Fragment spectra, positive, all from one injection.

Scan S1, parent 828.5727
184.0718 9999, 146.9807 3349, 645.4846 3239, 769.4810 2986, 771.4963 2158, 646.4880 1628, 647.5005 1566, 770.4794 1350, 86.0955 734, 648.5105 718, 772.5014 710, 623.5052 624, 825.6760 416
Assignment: Best ion formula, uncertain: C45H83NO10P+. Elutes at 510 s.
Assigned peaks: 86.0955: C5H12N+; 648.5105: C39H71NO4P+

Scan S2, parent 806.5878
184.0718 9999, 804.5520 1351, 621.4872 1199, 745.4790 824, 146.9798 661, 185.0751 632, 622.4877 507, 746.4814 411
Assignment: A weak lead: PC 35:1;O2, C43H84NO10P, [M+H]+. Elutes at 576 s.

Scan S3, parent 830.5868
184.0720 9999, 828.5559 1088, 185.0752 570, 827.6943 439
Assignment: Best ion formula, uncertain: C45H85NO10P+. Elutes at 588 s.

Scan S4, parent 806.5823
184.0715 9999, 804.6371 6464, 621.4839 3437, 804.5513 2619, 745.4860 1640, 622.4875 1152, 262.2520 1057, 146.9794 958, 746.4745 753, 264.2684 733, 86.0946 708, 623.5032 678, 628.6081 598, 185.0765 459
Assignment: A weak lead: PC 35:1;O2, C43H84NO10P, [M+H]+. Elutes at 665 s.
Assigned peaks: 86.0946: C5H12N+; 262.2520: C18H32N+; 264.2684: C18H34N+; 621.4839: C34H70O7P+

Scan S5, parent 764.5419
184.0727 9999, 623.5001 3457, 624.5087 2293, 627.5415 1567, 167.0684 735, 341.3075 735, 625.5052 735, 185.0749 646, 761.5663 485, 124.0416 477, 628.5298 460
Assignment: A weak lead: PS 34:0, C40H78NO10P, [M+H]+. Elutes at 631 s.
Assigned peaks: 167.0684: C9H11O3+; 623.5001: C34H72O7P+

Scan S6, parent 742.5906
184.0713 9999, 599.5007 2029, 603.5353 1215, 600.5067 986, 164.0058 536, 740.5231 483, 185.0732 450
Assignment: Best ion formula, uncertain: C41H81N3O6P+. Another ion of the same compound would help confirm this. Elutes at 616 s.

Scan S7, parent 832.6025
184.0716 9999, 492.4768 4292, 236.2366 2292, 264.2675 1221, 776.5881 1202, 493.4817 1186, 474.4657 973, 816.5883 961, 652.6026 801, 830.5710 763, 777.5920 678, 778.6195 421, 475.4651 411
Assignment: Best ion formula, uncertain: C45H87NO10P+. This scan alone may not settle the call. Elutes at 534 s.
Assigned peaks: 236.2366: C16H30N+; 264.2675: C18H34N+; 474.4657: C32H60NO+; 492.4768: C32H62NO2+; 652.6026: C44H78NO2+; 777.5920: C43H86O9P+ loss of C2HNO

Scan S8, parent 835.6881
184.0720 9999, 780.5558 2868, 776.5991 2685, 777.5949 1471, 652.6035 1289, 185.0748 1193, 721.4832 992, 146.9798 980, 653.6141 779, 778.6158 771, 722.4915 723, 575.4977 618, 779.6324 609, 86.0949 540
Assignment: Likely formula C46H92NO8P ([M+NH4]+, ion C46H96N2O8P+). Elutes at 525 s.
Assigned peaks: 86.0949: C5H12N+; 652.6035: C44H78NO2+; 779.6324: C42H88N2O8P+ loss of C4H8

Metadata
Source: Homo sapiens
Acquired on: maXis
Preparation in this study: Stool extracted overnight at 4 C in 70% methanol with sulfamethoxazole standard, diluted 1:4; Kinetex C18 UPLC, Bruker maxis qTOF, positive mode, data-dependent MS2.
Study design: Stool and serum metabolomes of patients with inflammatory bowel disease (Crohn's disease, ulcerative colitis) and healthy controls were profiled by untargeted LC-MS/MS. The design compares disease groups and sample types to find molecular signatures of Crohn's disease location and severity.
Sample: clinical group: inflammatory bowel disease; material: blood serum
Project: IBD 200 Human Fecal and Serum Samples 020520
Keywords: human, fecal, IBD
